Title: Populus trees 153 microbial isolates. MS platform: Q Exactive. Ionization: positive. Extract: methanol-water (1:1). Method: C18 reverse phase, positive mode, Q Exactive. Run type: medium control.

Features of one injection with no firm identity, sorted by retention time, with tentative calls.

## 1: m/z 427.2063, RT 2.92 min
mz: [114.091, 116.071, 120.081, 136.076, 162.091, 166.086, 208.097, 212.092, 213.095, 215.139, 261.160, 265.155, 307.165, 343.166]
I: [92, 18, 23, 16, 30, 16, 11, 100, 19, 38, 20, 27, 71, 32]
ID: Likely formula C20H30N2O8 ([M+H]+, ion C20H31N2O8+).

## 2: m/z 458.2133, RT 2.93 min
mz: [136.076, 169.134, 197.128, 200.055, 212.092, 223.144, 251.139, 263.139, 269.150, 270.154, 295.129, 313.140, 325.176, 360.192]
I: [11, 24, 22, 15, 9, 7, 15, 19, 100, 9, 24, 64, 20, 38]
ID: Likely formula C20H31N3O9 ([M+H]+, ion C20H32N3O9+).

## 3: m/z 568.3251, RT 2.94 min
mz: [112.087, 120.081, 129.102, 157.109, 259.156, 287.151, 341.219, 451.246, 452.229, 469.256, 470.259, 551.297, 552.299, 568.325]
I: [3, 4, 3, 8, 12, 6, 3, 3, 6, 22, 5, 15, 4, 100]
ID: Mass differences fit NH3 to 551.297. Likely formula C29H41N7O5 ([M+H]+, ion C29H42N7O5+).
Chance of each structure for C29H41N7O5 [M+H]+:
- CC(C)C(NC(=O)C(Cc1ccccc1)NC(=O)C(Cc1ccccc1)NC(=O)C(N)CCCNC(=N)N)C(=O)O (in silico): 0.17
- something else: 0.83

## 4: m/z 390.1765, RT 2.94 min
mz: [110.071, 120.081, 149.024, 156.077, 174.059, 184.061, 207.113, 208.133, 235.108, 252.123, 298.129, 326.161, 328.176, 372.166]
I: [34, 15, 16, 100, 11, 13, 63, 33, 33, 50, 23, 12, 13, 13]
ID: Mass differences fit H2O to 372.166, CH2O2 + H2O to 326.161. [M+H]+ of C18H23N5O5; a weak lead is NC(CO)C(=O)NC(Cc1ccccc1)C(=O)NC(Cc1cnc[nH]1)C(=O)O or something close to it. Likely class: Polypeptides.
Chance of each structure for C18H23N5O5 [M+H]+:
- NC(CO)C(=O)NC(Cc1ccccc1)C(=O)NC(Cc1cnc[nH]1)C(=O)O: 0.33
- CC(N)C(=O)NC(Cc1ccc(O)cc1)C(=O)NC(Cc1cnc[nH]1)C(=O)O: 0.03
- something else: 0.64

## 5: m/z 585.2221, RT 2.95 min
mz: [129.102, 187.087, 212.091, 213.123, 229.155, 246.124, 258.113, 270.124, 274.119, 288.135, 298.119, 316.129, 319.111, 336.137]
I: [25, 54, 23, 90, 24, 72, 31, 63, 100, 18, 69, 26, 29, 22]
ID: Ranked ion formulas (unconfirmed): C25H37N4O10S+ (score 0.11, explains 100%). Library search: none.

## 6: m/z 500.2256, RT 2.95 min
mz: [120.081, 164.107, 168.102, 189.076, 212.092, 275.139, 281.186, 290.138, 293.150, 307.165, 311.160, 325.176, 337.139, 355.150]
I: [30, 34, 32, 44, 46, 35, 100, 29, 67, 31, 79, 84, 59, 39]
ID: Fragments with one fitting formula: 164.107 C10H14NO+. No formula scored well. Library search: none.

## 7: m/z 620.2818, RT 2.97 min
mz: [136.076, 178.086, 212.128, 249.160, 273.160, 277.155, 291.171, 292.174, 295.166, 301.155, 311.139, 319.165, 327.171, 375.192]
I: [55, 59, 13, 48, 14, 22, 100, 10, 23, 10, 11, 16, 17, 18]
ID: Fragments with one fitting formula: 136.076 C8H10NO+. Ranked ion formulas (unconfirmed): C30H42N3O11+ (score 0.19, explains 96%). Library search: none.

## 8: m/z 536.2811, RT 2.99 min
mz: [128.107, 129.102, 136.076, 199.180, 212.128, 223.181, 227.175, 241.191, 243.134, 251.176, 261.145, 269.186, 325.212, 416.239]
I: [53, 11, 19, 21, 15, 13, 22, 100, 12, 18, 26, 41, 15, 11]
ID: Fragments with one fitting formula: 136.076 C8H10NO+, 128.107 C7H14NO+. Ranked ion formulas (unconfirmed): C23H42N3O11+ (score 0.18, explains 100%). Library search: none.

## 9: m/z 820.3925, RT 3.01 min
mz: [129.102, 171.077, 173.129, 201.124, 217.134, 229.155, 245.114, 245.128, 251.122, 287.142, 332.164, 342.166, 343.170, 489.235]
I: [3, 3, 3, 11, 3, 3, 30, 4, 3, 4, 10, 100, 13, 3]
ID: Tentative composition C38H58N7O11S+.

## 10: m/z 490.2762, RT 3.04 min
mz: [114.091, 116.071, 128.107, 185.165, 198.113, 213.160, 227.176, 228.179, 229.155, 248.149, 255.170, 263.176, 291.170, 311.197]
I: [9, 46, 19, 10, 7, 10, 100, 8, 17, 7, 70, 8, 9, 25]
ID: Tentative composition C22H40N3O9+. This spectrum alone may not be enough to confirm it.

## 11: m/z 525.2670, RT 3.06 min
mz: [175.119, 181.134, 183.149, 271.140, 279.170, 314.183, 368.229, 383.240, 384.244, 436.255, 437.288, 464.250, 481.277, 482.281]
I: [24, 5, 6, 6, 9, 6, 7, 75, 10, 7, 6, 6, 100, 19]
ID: Mass differences fit CO2 to 481.277. No formula scored well. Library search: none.

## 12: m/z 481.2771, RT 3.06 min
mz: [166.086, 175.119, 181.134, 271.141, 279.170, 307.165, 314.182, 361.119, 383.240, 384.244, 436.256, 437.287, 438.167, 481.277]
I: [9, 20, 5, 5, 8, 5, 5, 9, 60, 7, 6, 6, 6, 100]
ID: Mass differences fit CH3NO to 436.256. No formula scored well. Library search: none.

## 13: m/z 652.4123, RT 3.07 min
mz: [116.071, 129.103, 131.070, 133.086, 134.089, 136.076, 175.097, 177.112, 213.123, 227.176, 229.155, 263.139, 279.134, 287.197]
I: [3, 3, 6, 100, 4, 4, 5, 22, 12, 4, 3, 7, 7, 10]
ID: [M+NH4]+ of C28H58O15; probably HO-PEG14-OH, OCCOCCOCCOCCOCCOCCOCCOCCOCCOCCOCCOCCOCCOCCO or a near isomer. Likely class: Organooxygen compounds.
Chance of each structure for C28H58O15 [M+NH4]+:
- HO-PEG14-OH, OCCOCCOCCOCCOCCOCCOCCOCCOCCOCCOCCOCCOCCOCCO: 0.35
- something else: 0.65

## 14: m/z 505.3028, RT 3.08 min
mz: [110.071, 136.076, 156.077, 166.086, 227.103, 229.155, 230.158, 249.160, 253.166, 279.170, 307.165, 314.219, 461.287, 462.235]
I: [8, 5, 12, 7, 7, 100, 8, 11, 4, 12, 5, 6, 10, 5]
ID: [M+H]+ of C26H40N4O6; a weak lead is Neuromedin N (1-4), CCC(C)C(N)C(=O)N1CCCC1C(=O)NC(Cc1ccc(O)cc1)C(=O)NC(C(=O)O)C(C)CC or something close to it. This scan alone may not settle the call.

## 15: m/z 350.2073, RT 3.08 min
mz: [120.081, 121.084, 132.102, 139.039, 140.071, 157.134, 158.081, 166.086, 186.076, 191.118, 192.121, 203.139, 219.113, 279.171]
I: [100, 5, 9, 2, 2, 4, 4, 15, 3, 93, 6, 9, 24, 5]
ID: [M+H]+ of C18H27N3O4; a weak lead is Ala-Phe-Ile, CCC(C)C(NC(=O)C(Cc1ccccc1)NC(=O)C(C)N)C(=O)O or something close to it.
Chance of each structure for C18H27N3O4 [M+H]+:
- Ala-Phe-Leu, CC(C)CC(NC(=O)C(Cc1ccccc1)NC(=O)C(C)N)C(=O)O: 0.16
- Ala-Phe-Ile, CCC(C)C(NC(=O)C(Cc1ccccc1)NC(=O)C(C)N)C(=O)O: 0.12
- something else: 0.72

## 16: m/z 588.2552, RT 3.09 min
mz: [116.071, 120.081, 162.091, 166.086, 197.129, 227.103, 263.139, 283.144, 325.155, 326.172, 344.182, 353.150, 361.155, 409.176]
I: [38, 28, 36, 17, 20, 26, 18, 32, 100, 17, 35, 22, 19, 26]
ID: Fragments with one fitting formula: 116.071 C5H10NO2+. Ranked ion formulas (unconfirmed): C29H38N3O10+ (score 0.17, explains 100%). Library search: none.

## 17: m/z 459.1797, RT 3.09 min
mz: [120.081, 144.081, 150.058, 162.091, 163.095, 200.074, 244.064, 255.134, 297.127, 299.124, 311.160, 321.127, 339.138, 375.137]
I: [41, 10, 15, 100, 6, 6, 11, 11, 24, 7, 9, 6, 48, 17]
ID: Mass differences fit C6H10O5 to 297.127. Likely formula C20H30N2O8S ([M+H]+, ion C20H31N2O8S+).

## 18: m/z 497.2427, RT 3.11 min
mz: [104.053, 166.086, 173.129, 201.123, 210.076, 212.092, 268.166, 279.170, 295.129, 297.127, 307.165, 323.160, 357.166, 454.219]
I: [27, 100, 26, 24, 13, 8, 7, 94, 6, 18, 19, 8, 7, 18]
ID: Likely formula C23H36N4O6S ([M+H]+, ion C23H37N4O6S+). This scan alone may not settle the call.

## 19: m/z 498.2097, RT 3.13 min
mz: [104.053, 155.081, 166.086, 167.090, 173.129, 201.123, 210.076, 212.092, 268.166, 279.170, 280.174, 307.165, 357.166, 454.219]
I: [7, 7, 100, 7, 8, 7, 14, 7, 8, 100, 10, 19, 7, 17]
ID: Fragments with one fitting formula: 173.129 C8H17N2O2+, 155.081 C7H11N2O2+. No formula scored well. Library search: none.

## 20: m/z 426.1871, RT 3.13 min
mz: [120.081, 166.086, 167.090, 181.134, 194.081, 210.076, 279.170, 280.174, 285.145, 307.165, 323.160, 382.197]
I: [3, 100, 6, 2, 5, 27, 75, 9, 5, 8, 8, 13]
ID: Mass differences fit CO2 to 382.197. Tentative composition C19H28N3O8+.

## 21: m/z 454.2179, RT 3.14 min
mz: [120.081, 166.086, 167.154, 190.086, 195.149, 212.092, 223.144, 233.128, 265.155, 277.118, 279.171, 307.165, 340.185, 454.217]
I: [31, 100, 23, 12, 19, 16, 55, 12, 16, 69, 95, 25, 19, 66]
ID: Tentative composition C21H32N3O8+.

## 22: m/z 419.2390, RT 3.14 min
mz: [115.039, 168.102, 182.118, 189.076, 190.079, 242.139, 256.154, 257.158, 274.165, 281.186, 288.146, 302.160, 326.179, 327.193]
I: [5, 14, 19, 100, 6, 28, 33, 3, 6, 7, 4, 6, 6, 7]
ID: Tentative composition C19H35N2O8+.

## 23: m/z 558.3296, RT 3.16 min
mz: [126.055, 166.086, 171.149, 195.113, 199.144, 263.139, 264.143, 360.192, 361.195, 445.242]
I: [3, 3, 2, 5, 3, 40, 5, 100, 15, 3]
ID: [M+H]+ of C29H43N5O6; probably CC(C)C(N)C(=O)NC(C(=O)N1CCCC1C(=O)N1CCCC1C(=O)NC(Cc1ccccc1)C(=O)O)C(C)C or a near isomer. Likely class: Polypeptides.
Chance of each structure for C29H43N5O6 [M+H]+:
- CC(C)C(N)C(=O)NC(C(=O)N1CCCC1C(=O)N1CCCC1C(=O)NC(Cc1ccccc1)C(=O)O)C(C)C: 0.78
- something else: 0.22

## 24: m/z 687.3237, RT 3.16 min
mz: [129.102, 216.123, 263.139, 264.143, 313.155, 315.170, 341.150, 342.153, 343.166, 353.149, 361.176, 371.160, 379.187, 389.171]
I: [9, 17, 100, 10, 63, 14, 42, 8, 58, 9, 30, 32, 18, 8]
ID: Likely formula C34H46N4O11 ([M+H]+, ion C34H47N4O11+). Likely class: Carboxylic acids and derivatives.

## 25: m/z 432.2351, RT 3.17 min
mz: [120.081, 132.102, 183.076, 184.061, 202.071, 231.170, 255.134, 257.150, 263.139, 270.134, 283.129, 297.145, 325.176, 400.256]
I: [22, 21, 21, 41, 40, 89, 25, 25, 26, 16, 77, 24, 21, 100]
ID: Likely formula C19H33N3O8 ([M+H]+, ion C19H34N3O8+).

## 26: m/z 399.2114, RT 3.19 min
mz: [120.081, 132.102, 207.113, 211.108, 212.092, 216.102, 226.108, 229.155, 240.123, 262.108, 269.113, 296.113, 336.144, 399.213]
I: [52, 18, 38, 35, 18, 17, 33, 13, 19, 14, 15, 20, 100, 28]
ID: Fragments with one fitting formula: 132.102 C6H14NO2+. Ranked ion formulas (unconfirmed): C19H31N2O7+ (score 0.08, explains 92%). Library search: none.

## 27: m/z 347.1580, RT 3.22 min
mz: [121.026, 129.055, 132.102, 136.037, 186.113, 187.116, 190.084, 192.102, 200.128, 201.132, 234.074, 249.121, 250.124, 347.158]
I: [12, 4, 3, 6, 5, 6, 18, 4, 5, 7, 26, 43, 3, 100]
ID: Likely formula C16H24N2O5 ([M+Na]+, ion C16H24N2NaO5+).

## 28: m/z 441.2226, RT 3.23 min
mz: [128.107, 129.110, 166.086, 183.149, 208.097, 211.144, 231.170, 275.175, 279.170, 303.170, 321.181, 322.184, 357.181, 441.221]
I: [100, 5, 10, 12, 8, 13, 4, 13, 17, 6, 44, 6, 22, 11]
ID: Mass differences fit C6H10O5 to 279.170. Likely formula C21H32N2O8 ([M+H]+, ion C21H33N2O8+).
Chance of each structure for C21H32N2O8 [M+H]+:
- CC(C)CC(NC1OC(CO)C(O)C(O)C1O)C(=O)NC(Cc1ccccc1)C(=O)O (in silico): 0.11
- something else: 0.89

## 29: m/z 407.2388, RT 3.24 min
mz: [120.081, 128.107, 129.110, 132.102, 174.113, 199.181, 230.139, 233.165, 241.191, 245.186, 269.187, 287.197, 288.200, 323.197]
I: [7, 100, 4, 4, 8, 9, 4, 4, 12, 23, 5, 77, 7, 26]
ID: Mass differences fit C6H10O5 to 245.186. Likely formula C18H34N2O8 ([M+H]+, ion C18H35N2O8+).
